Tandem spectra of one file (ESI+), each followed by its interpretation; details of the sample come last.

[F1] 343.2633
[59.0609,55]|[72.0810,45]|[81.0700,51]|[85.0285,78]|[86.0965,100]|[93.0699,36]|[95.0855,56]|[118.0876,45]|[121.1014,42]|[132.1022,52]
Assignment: Small ions: 121.1014 C9H13+, 95.0855 C7H11+, 93.0699 C7H9+, 86.0965 C5H12N+, 85.0285 C4H5O2+, 81.0700 C6H9+, 72.0810 C4H10N+, 59.0609 C2H7N2+. Possible markers: 86.0965 (leucine or isoleucine immonium). Eluted at 337 s.

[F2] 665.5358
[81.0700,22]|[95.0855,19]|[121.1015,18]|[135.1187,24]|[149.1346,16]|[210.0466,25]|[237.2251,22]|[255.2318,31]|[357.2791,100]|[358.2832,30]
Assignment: Small ions: 121.1015 C9H13+, 95.0855 C7H11+, 81.0700 C6H9+. Eluted at 315 s.

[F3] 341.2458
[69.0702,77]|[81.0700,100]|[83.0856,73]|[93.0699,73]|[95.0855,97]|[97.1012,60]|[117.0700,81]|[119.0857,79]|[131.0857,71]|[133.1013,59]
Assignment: A weak lead: FA 22:6;O methyl ester, C23H34O3, [M+H-H2O]+. Eluted at 332 s.
Peak formulas, by exact mass: 133.1013 = C10H13+; 131.0857 = C10H11+; 119.0857 = C9H11+; 117.0700 = C9H9+; 97.1012 = C7H13+; 95.0855 = C7H11+; 93.0699 = C7H9+; 83.0856 = C6H11+; 81.0700 = C6H9+; 69.0702 = C5H9+

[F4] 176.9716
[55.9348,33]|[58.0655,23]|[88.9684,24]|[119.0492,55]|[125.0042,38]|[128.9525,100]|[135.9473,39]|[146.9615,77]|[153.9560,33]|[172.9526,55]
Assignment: Likely inorganic or metal-containing ion. Eluted at 510 s.

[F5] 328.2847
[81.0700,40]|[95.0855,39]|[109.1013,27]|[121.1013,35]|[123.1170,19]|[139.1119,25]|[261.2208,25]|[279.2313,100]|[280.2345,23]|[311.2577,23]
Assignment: A weak lead: FA 18:2;O methyl ester, C19H34O3, [M+NH4]+. Eluted at 340 s.
Peak formulas, by exact mass: 311.2577 = C19H35O3+ loss of NH3; 279.2313 = C18H31O2+ loss of CH7NO; 261.2208 = C18H29O+ loss of CH9NO2; 139.1119 = C9H15O+; 123.1170 = C9H15+; 121.1013 = C9H13+; 109.1013 = C8H13+; 95.0855 = C7H11+; 81.0700 = C6H9+

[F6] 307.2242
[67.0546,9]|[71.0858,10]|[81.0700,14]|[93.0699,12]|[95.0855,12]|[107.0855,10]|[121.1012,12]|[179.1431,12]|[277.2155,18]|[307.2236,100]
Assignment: Small ions: 107.0855 C8H11+, 95.0855 C7H11+, 93.0699 C7H9+, 81.0700 C6H9+, 71.0858 C5H11+, 67.0546 C5H7+. Eluted at 336 s.

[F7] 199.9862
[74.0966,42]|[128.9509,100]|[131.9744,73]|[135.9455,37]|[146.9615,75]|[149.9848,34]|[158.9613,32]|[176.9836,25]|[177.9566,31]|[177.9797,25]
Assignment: Likely inorganic or metal-containing ion. Eluted at 491 s.

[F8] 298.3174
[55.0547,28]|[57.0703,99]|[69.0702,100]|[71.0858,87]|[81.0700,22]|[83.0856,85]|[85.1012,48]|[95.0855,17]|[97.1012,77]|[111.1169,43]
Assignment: Tentative composition C20H41O+. What was isolated is the M+1 isotope of that ion. Eluted at 338 s.

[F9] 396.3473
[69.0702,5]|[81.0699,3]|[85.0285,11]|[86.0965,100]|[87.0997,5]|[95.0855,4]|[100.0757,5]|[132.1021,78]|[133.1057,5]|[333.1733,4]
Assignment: C24H46NO3+; most likely C24H45NO3 as [M+H]+. No structure assigned. Class: Carboxylic acids and derivatives. Eluted at 350 s.
Peak formulas, by exact mass: 132.1021 = C6H14NO2+; 100.0757 = C5H10NO+; 86.0965 = C5H12N+; 85.0285 = C4H5O2+; 69.0702 = C5H9+

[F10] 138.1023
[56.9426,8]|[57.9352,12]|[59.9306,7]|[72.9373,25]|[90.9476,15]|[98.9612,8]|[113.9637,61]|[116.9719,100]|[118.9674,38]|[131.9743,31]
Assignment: Tentative composition C7H12N3+. Much of the strong signal is not assigned to this ion. Eluted at 466 s.

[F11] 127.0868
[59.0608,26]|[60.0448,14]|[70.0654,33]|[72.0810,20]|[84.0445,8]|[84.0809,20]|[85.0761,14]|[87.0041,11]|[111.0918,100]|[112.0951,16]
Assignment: Ion formula C6H11N2O+; adduct and structure open. Eluted at 450 s.

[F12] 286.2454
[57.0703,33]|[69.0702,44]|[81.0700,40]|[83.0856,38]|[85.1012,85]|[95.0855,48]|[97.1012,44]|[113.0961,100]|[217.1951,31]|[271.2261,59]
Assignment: Small ions: 85.1012 C6H13+, 83.0856 C6H11+, 81.0700 C6H9+, 69.0702 C5H9+, 57.0703 C4H9+. Eluted at 337 s.

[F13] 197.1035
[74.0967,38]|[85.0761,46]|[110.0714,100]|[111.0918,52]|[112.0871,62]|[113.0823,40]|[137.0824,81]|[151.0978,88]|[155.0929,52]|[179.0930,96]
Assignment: Tentative composition C8H13N4O2+. Eluted at 451 s.
Peak formulas, by exact mass: 179.0930 = C8H11N4O+ loss of H2O; 155.0929 = C6H11N4O+ loss of C2H2O; 151.0978 = C7H11N4+ loss of CH2O2; 137.0824 = C6H9N4+ loss of C2H4O2; 113.0823 = C4H9N4+ loss of C4H4O2; 112.0871 = C5H10N3+ loss of C3H3NO2; 111.0918 = C6H11N2+ loss of C2H2N2O2; 110.0714 = C5H8N3+ loss of C3H5NO2; 85.0761 = C4H9N2+

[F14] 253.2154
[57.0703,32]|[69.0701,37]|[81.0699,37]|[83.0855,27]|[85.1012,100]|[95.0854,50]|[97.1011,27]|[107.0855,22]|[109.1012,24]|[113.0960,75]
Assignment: [M+H-H2O]+ of C16H30O3; best candidate, uncertain: 10-keto palmitic acid, CCCCCCC(=O)CCCCCCCCC(=O)O. Class: Fatty Acyls. Eluted at 318 s.
Peak formulas, by exact mass: 113.0960 = C7H13O+; 109.1012 = C8H13+; 107.0855 = C8H11+; 97.1011 = C7H13+; 95.0854 = C7H11+; 85.1012 = C6H13+; 83.0855 = C6H11+; 81.0699 = C6H9+; 69.0701 = C5H9+; 57.0703 = C4H9+
Ranked candidates for C16H30O3 [M+H-H2O]+: 10-keto palmitic acid, CCCCCCC(=O)CCCCCCCCC(=O)O: 0.58; other: 0.42

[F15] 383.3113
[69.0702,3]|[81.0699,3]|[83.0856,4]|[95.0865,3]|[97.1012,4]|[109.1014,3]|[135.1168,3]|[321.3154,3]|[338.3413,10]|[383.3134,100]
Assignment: Small ions: 135.1168 C10H15+, 109.1014 C8H13+, 97.1012 C7H13+, 95.0865 C7H11+, 83.0856 C6H11+, 81.0699 C6H9+, 69.0702 C5H9+. Eluted at 351 s.

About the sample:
Species: Mus musculus
MS platform: Q-Exactive
Preparation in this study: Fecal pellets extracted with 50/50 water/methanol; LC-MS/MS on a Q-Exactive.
Sample: extract: 50/50 water/methanol; dose: 8 weeks; setting: On counter; cage: 4; genotype: LDLR knockout; time: collection 17; medium: high-fat diet; treatment: room air control; material: feces; latitude and longitude as deposited: 32.84 N, 117.26 W
Dataset: Mouse Fecal Metabolites
Tags: Mouse, Fecal, Feces
